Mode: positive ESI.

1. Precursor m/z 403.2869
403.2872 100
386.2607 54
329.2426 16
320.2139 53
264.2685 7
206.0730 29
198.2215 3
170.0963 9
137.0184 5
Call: Precursor loses NH3 to 386.2607. Fragments with one fitting formula: 170.0963 C12H12N+. Formula candidates: C25H40ClN2+ (83% of fragment height). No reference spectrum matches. RT = 30.7 min

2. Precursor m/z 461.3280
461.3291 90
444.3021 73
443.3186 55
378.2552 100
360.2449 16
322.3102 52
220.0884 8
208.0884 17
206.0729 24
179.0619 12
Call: Precursor loses NH3 to 444.3021, H2O to 443.3186. Formula candidates: C28H46ClN2O+ (100% of fragment height). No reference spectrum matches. RT = 32.9 min

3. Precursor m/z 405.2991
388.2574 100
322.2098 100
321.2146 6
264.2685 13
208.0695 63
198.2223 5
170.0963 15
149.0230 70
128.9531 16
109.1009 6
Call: Fragments with one fitting formula: 170.0963 C12H12N+, 109.1009 C8H13+. Formula: undetermined. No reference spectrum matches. RT = 33.7 min

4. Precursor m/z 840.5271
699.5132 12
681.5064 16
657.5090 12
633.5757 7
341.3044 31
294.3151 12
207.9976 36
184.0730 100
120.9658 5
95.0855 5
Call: Precursor loses C2H8NO4P to 699.5132. Fragments with one fitting formula: 95.0855 C7H11+. Formula: undetermined. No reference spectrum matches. RT = 32.4 min

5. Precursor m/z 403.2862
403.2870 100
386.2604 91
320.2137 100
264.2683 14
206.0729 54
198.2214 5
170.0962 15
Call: Precursor loses NH3 to 386.2604. Formula candidates: C25H40ClN2+ (100% of fragment height). If right, neutral C25H39ClN2, [M+H]+. Under C25H40ClN2+: assigned ions: 386.2604 C25H37ClN+, 320.2137 C20H31ClN+, 264.2683 C18H34N+, 206.0729 C12H13ClN+, 198.2214 C13H28N+, 170.0962 C12H12N+. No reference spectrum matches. RT = 34.2 min

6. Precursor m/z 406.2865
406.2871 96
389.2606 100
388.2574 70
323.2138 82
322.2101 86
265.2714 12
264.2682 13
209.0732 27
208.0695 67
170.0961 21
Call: Precursor loses NH3 to 389.2606. Fragments with one fitting formula: 170.0961 C12H12N+. Formula: undetermined. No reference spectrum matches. RT = 30.8 min

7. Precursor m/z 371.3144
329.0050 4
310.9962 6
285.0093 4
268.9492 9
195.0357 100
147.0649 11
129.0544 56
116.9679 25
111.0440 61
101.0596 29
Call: The ion is C22H43O4+. Likely class: Fatty Acyls. Estimated probability 0.98. RT = 33.1 min.
Assigned peaks: 147.0649 = C6H11O4+ | 129.0544 = C6H9O3+ | 111.0440 = C6H7O2+ | 101.0596 = C5H9O2+

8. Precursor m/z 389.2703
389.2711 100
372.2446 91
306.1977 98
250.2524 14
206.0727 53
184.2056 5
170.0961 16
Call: Precursor loses NH3 to 372.2446. Fragments with one fitting formula: 170.0961 C12H12N+. Formula candidates: C24H38ClN2+ (100% of fragment height). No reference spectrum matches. RT = 30.5 min

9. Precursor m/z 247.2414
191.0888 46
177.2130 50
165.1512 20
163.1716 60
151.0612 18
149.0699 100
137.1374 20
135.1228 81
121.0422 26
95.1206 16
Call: The ion is C18H31+. This scan alone may not settle the call. Much of the strong signal is not assigned to this ion. RT = 30.7 min

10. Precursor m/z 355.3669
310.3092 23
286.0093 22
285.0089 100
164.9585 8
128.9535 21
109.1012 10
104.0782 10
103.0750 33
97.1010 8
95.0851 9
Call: Reads as siloxane background ion. Estimated probability 0.95. RT = 31.0 min

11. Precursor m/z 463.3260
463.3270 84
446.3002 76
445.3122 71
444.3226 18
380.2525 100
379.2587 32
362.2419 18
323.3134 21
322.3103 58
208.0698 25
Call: Precursor loses NH3 to 446.3002. Formula candidates: C23H44N4NaO4+ (90% of fragment height). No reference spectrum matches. RT = 33.0 min

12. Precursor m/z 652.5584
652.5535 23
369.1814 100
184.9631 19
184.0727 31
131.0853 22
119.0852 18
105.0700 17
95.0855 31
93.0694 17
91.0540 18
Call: Fragments with one fitting formula: 131.0853 C10H11+, 119.0852 C9H11+, 105.0700 C8H9+, 95.0855 C7H11+, 93.0694 C7H9+, 91.0540 C7H7+. Formula: undetermined. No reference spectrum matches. RT = 32.5 min

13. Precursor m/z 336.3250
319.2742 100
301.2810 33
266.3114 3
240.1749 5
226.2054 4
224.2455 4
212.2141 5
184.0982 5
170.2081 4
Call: The ion is C22H42NO+. This scan alone may not settle the call. Much of the strong signal is not assigned to this ion. RT = 31.4 min

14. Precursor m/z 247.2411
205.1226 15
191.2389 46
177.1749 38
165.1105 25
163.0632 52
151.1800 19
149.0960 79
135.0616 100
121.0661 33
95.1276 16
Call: The ion is C18H31+. This scan alone may not settle the call. Much of the strong signal is not assigned to this ion. RT = 31.8 min

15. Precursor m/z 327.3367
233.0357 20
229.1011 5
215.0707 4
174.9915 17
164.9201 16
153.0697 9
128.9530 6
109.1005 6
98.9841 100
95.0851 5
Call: Fragments with one fitting formula: 109.1005 C8H13+, 95.0851 C7H11+. Formula: undetermined. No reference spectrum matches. RT = 33.9 min

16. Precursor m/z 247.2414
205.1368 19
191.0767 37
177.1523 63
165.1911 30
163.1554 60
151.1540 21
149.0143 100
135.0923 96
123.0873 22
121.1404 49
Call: The ion is C18H31+. This scan alone may not settle the call. Much of the strong signal is not assigned to this ion. RT = 32.8 min

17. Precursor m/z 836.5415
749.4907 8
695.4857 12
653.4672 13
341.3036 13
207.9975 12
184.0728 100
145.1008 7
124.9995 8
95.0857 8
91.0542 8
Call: Likely the lipid PS 40:6 (C46H78NO10P, [M+H]+). Estimated probability 0.89. RT = 30.3 min.
Assigned peaks: 653.4672 = C41H66O4P+ | 341.3036 = C21H41O3+ | 184.0728 = C5H15NO4P+ | 145.1008 = C11H13+ | 124.9995 = C2H6O4P+ | 95.0857 = C7H11+ | 91.0542 = C7H7+

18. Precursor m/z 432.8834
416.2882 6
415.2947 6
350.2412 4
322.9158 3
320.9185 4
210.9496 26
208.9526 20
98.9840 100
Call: Reads as inorganic or metal-containing ion. Estimated probability 0.80. RT = 33.5 min

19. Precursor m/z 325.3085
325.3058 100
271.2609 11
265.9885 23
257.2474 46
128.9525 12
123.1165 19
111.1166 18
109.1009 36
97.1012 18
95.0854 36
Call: Best ion formula, uncertain: C21H41O2+. Estimated probability 0.79. RT = 34.0 min.
Assigned peaks: 325.3058 = C21H41O2+ precursor | 257.2474 = C16H33O2+ (C5H8 lost) | 123.1165 = C9H15+ | 111.1166 = C8H15+ | 109.1009 = C8H13+ | 97.1012 = C7H13+ | 95.0854 = C7H11+

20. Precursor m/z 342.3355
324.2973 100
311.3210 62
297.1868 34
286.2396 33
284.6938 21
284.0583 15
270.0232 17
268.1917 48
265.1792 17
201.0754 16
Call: Best ion formula, uncertain: C21H44NO2+. Much of the strong signal is not assigned to this ion. RT = 32.1 min

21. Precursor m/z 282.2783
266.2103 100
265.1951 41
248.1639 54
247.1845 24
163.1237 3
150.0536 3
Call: Best ion formula, uncertain: C18H36NO+. Much of the strong signal is not assigned to this ion. RT = 32.9 min

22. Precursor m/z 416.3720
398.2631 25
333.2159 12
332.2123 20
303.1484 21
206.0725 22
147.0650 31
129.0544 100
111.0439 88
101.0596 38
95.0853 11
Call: C24H50NO4+; most likely C24H46O4 as [M+NH4]+. No structure assigned. Likely class: Fatty Acyls. Estimated probability 0.82. RT = 32.7 min.
Candidates for C24H46O4 [M+NH4]+, with the chance of each: 6-octadecoxy-6-oxohexanoic acid, CCCCCCCCCCCCCCCCCCOC(=O)CCCCC(=O)O (0.07) | 6-(16-methylheptadecoxy)-6-oxohexanoic acid, CC(C)CCCCCCCCCCCCCCCOC(=O)CCCCC(=O)O (0.07) | bis(7-methyloctyl) hexanedioate, CC(C)CCCCCCOC(=O)CCCCC(=O)OCCCCCCC(C)C (0.06) | something else (0.80)
Assigned peaks: 147.0650 = C6H11O4+ | 129.0544 = C6H9O3+ | 111.0439 = C6H7O2+ | 101.0596 = C5H9O2+ | 95.0853 = C7H11+

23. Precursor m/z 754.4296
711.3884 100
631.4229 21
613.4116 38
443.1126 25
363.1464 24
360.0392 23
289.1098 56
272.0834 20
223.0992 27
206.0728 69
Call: Precursor loses C2H8NO4P to 613.4116. Formula: undetermined. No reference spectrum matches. RT = 32.7 min

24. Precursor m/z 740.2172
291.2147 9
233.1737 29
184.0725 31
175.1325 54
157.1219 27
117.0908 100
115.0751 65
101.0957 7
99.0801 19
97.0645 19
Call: Formula candidates: C36H38NO16+ (77% of fragment height). If right, neutral C36H34O16, [M+NH4]+. Under C36H38NO16+: fragment formulas: 233.1737 C12H25O4+, 175.1325 C9H19O3+, 157.1219 C9H17O2+, 117.0908 C6H13O2+, 115.0751 C6H11O2+, 101.0957 C6H13O+, 99.0801 C6H11O+, 97.0645 C6H9O+. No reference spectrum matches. RT = 30.6 min

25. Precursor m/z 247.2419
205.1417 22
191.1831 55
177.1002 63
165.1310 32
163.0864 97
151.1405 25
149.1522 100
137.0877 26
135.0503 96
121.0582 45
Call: The ion is C18H31+. This scan alone may not settle the call. Much of the strong signal is not assigned to this ion. RT = 33.9 min

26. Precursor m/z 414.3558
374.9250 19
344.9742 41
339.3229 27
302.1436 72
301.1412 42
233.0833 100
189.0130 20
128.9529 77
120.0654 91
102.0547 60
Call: Best ion formula, uncertain: C24H48NO4+. RT = 31.3 min

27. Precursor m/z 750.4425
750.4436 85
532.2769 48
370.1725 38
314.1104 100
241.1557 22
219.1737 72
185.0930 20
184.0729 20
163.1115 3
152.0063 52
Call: C44H61N3NaO6+; most likely C44H61N3O6 as [M+Na]+. No structure assigned. Estimated probability 0.85. RT = 31.4 min.
Candidates for C44H61N3O6 [M+Na]+, with the chance of each: CC(C)(C)c1cc(Cn2c(=O)n(Cc3cc(C(C)(C)C)c(O)c(C(C)(C)C)c3)c(=O)n(Cc3cc(C(C)(C)C)c(O)c(C(C)(C)C)c3)c2=O)ccc1O (0.24) | CCCCc1cc(O)ccc1Cn1c(=O)n(Cc2cc(CCCC)c(O)c(CCCC)c2)c(=O)n(Cc2cc(CCCC)c(O)c(CCCC)c2)c1=O (0.03) | something else (0.73)
Assigned peaks: 750.4436 = C44H61N3NaO6+ precursor | 532.2769 = C29H39N3NaO5+ | 370.1725 = C18H25N3NaO4+ | 314.1104 = C14H17N3NaO4+ | 241.1557 = C15H22NaO+ | 219.1737 = C15H23O+ | 185.0930 = C11H14NaO+ | 184.0729 = C10H11NNaO+ | 152.0063 = C3H3N3NaO3+

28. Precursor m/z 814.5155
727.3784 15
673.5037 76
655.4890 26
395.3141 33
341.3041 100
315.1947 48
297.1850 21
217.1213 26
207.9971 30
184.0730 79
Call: Formula: undetermined. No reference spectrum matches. RT = 32.2 min

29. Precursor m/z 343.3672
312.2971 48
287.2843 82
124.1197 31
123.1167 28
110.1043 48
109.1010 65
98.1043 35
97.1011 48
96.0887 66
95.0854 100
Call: Fragments with one fitting formula: 123.1167 C9H15+, 109.1010 C8H13+, 97.1011 C7H13+, 95.0854 C7H11+. Formula: undetermined. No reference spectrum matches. RT = 30.5 min

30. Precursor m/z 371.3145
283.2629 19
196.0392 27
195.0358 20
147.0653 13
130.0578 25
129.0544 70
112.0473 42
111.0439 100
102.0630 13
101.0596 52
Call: [M+H]+ of C22H42O4; best candidate, uncertain: Di(2-ethylhexyl) adipate, CCCCC(CC)COC(=O)CCCCC(=O)OCC(CC)CCCC. Likely class: Fatty Acyls. Estimated probability 0.69. RT = 33.0 min.
Candidates for C22H42O4 [M+H]+, with the chance of each: Di(2-ethylhexyl) adipate, CCCCC(CC)COC(=O)CCCCC(=O)OCC(CC)CCCC (0.69) | Dioctyl adipate, CCCCCCCCOC(=O)CCCCC(=O)OCCCCCCCC (0.08) | something else (0.23)
Assigned peaks: 283.2629 = C18H35O2+ (C4H8O2 lost) | 147.0653 = C6H11O4+ | 129.0544 = C6H9O3+ | 111.0439 = C6H7O2+ | 101.0596 = C5H9O2+

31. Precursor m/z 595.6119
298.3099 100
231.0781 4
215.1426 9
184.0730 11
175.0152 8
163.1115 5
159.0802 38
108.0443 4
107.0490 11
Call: Best ion formula, uncertain: C38H79N2O2+. Estimated probability 0.53. RT = 32.6 min.
Assigned peaks: 298.3099 = C19H40NO+ | 163.1115 = C11H15O+ | 107.0490 = C7H7O+

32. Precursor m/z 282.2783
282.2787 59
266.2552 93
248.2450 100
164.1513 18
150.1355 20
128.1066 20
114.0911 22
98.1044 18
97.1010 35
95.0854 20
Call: The ion is C18H36NO+. Much of the strong signal is not assigned to this ion. RT = 32.9 min

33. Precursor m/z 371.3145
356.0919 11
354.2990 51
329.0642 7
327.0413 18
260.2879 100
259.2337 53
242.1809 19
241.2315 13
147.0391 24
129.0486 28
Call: The ion is C22H43O4+. This scan alone may not settle the call. Much of the strong signal is not assigned to this ion. RT = 33.0 min

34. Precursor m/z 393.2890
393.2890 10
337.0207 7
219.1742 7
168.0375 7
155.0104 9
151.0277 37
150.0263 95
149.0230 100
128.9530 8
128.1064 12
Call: Formula: undetermined. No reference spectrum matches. RT = 31.8 min

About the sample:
Sample origin: Mus musculus
Mass spectrometer: LTQ Orbitrap Velos
Method: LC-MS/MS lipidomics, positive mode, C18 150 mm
Extract: MPLEx chloroform/methanol, lipid phase
Material: brain cortex
Treatment: mock (PBS)
Strain: C57BL/6J
Time: 4 days
Project: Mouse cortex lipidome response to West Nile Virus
